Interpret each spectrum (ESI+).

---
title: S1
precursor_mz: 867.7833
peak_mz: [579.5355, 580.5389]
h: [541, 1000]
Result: Tentative composition C55H104NaO5+. Observed at 656 s.
Assigned peaks: m/z 579.5355 C37H71O4+

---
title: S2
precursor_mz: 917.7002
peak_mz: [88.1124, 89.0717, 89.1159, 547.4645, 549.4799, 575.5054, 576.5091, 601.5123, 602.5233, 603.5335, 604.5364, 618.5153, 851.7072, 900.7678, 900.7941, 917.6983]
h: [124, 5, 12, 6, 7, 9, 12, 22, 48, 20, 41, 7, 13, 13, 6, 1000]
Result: Ion formula C57H98KO6+; adduct and structure open. This ion alone may not settle the call. Observed at 605 s.

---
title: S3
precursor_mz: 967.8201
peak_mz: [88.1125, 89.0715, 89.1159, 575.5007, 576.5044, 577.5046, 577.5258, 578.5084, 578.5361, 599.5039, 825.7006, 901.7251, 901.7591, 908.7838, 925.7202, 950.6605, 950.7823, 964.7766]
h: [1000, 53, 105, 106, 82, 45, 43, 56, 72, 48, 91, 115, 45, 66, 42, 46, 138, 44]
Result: Fragments with one fitting formula: 89.0715 C3H9N2O+, 88.1125 C5H14N+. Formula: undetermined. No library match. Observed at 606 s.

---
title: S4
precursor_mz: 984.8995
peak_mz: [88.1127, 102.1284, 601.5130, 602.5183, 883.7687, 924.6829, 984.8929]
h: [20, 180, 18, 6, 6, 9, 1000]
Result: Tentative composition C63H118NO6+. A better scan would help confirm this. Observed at 629 s.

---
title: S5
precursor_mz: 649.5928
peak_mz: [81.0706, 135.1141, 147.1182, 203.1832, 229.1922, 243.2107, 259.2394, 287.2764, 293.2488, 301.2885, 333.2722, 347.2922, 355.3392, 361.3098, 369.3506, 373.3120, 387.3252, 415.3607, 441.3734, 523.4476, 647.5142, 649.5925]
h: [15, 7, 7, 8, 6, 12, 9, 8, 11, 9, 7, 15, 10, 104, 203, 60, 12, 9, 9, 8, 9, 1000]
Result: Tentatively the lipid CE 18:2 (C45H76O2, [M+H]+). Observed at 640 s.
Assigned peaks: m/z 81.0706 C6H9+; m/z 243.2107 C18H27+; m/z 293.2488 C19H33O2+; m/z 301.2885 C22H37+; m/z 347.2922 C23H39O2+; m/z 361.3098 C24H41O2+; m/z 369.3506 C27H45+; m/z 373.3120 C25H41O2+; m/z 387.3252 C26H43O2+; m/z 441.3734 C30H49O2+; m/z 523.4476 C36H59O2+; m/z 649.5925 precursor

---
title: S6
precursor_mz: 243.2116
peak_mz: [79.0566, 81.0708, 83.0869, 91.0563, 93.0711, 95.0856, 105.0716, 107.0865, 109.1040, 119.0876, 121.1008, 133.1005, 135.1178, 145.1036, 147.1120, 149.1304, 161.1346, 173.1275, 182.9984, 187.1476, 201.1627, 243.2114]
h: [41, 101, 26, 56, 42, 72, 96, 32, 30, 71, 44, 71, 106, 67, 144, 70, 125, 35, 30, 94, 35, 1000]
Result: Losses from the precursor: C4H8 to 187.1476. Fragments with one fitting formula: 133.1005 C10H13+, 121.1008 C9H13+, 95.0856 C7H11+. Formula: undetermined. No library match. Observed at 640 s.

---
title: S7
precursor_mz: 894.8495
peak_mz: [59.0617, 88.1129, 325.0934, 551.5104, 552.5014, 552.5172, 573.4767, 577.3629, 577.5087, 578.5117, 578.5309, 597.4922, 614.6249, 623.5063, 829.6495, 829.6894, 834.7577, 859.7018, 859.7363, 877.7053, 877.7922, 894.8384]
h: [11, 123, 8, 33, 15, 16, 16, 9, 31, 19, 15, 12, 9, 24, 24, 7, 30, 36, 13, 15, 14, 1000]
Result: Tentative composition C56H112NO6+. Observed at 634 s.

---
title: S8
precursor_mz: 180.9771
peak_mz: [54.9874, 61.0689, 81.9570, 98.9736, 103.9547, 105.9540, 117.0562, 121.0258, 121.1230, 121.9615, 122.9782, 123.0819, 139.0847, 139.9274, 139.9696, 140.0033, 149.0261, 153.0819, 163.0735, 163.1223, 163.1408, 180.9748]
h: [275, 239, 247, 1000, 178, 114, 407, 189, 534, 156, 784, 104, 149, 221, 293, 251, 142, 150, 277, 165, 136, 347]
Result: Formula: undetermined. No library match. Observed at 701 s.

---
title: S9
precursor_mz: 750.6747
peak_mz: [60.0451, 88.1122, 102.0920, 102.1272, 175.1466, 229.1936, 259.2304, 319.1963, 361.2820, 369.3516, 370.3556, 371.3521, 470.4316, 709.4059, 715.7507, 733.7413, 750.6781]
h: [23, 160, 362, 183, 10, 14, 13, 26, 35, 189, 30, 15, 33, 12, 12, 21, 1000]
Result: Fragments with one fitting formula: 102.1272 C6H16N+, 102.0920 C5H12NO+, 88.1122 C5H14N+, 60.0451 C2H6NO+. Formula: undetermined. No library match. Observed at 641 s.

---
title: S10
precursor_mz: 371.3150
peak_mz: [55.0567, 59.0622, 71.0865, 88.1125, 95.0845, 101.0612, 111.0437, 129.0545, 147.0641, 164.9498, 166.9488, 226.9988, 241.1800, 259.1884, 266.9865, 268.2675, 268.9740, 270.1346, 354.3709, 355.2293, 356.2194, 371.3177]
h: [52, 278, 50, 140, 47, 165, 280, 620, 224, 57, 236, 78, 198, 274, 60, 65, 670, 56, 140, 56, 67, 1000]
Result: C22H43O4+; most likely C22H42O4 as [M+H]+. No structure assigned. Observed at 739 s.

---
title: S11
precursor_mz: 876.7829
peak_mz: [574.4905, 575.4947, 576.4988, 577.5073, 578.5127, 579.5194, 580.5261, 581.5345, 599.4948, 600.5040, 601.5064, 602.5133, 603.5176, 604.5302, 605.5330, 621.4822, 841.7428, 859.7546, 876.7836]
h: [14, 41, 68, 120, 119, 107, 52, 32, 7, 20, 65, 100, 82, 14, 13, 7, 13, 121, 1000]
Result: Losses from the precursor: NH3 to 859.7546, H2O + NH3 to 841.7428. Formula: undetermined. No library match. Observed at 615 s.

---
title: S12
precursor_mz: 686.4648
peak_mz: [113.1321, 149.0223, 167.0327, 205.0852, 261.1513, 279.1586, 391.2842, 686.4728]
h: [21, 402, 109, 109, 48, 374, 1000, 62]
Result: Tentative composition C40H64NO8+. This ion alone may not settle the call. Observed at 691 s.
Assigned peaks: m/z 149.0223 C8H5O3+; m/z 205.0852 C12H13O3+; m/z 279.1586 C16H23O4+; m/z 391.2842 C24H39O4+

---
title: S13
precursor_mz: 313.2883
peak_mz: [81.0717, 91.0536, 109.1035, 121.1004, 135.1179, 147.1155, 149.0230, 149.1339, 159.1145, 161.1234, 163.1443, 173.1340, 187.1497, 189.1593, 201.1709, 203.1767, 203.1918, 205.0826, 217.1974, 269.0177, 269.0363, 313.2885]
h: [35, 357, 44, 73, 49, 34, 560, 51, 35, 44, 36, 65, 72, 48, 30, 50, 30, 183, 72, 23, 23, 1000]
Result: Fragments with one fitting formula: 121.1004 C9H13+, 91.0536 C7H7+. Possible markers: 91.0536 (benzyl or tropylium). Formula: undetermined. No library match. Observed at 640 s.

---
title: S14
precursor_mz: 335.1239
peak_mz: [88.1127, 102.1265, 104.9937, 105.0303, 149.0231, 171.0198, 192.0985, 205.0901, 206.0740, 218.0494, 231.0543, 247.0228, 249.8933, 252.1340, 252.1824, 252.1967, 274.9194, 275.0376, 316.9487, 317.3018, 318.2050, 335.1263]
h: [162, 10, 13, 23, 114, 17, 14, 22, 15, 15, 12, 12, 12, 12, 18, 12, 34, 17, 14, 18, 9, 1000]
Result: Fragments with one fitting formula: 88.1127 C5H14N+. Tentative formulas, best first: C16H19N2O6+, score 0.43. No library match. Observed at 701 s.

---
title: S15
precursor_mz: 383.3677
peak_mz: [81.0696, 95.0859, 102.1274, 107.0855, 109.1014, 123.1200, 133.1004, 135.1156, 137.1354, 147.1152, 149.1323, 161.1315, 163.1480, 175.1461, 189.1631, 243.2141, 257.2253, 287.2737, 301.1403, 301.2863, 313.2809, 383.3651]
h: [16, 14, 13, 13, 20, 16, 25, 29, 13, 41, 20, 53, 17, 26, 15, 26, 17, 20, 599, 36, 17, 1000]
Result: Tentative composition C28H47+. Possibly formed in the source. Observed at 668 s.

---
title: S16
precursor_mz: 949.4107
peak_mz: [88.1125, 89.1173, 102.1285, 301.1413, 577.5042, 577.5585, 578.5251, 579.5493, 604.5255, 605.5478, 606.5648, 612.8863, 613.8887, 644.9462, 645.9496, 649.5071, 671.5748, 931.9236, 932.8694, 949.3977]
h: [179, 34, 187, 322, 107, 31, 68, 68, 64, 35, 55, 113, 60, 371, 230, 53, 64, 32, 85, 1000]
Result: Fragments with one fitting formula: 102.1285 C6H16N+, 88.1125 C5H14N+. Formula: undetermined. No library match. Observed at 642 s.

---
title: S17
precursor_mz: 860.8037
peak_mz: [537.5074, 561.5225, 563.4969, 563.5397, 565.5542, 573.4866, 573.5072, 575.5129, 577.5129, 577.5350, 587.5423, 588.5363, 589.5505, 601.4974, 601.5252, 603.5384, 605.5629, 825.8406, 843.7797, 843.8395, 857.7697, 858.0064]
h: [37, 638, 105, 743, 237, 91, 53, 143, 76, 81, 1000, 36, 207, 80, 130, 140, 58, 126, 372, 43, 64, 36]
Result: C55H106NO5+; most likely C55H102O5 as [M+NH4]+. No structure assigned. A better scan would help confirm this. Observed at 648 s.
Assigned peaks: m/z 561.5225 C37H69O3+; m/z 563.5397 C37H71O3+; m/z 565.5542 C37H73O3+; m/z 587.5423 C39H71O3+; m/z 843.7797 C55H103O5+ (loss of NH3)

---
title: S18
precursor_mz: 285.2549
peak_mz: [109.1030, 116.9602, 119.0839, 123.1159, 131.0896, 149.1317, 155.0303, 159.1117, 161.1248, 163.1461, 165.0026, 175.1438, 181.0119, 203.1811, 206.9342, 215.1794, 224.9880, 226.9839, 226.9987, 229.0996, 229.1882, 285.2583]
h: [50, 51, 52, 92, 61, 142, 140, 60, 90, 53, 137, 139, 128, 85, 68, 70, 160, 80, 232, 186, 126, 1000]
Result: Fragments with one fitting formula: 149.1317 C11H17+, 123.1159 C9H15+. Formula: undetermined. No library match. Observed at 655 s.

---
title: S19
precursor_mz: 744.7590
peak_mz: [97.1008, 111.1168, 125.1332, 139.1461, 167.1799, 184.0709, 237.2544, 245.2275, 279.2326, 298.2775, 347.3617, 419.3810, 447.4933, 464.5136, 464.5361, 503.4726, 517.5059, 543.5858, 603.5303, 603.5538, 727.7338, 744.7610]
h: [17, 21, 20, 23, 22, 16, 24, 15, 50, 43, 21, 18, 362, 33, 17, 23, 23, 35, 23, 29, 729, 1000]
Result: C50H98NO2+; most likely C50H94O2 as [M+NH4]+. No structure assigned. Observed at 684 s.
Structure candidates for C50H94O2 [M+NH4]+, most likely first: dotriacontyl (9Z,12Z,15Z)-octadeca-9,12,15-trienoate, CCC=CCC=CCC=CCCCCCCCC(=O)OCCCCCCCCCCCCCCCCCCCCCCCCCCCCCCCC, p=0.28; CCC=CCC=CCC=CCCCCCCCC(=O)OCCCCCCCCCCCCCCCCCCCCCCCCCCCCC(C)CC, p=0.08; CCC=CCC=CCC=CCCCCCCCC(=O)OCCCCCCCCCCCCCCCCCCCCCCCCCCCCCC(C)C, p=0.07; not listed, p=0.57
Assigned peaks: m/z 279.2326 C18H31O2+; m/z 447.4933 C32H63+; m/z 543.5858 C39H75+; m/z 727.7338 C50H95O2+ (loss of NH3); m/z 744.7610 precursor

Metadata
This injection: method: QTOF positive mode; run type: pooled QC
Study: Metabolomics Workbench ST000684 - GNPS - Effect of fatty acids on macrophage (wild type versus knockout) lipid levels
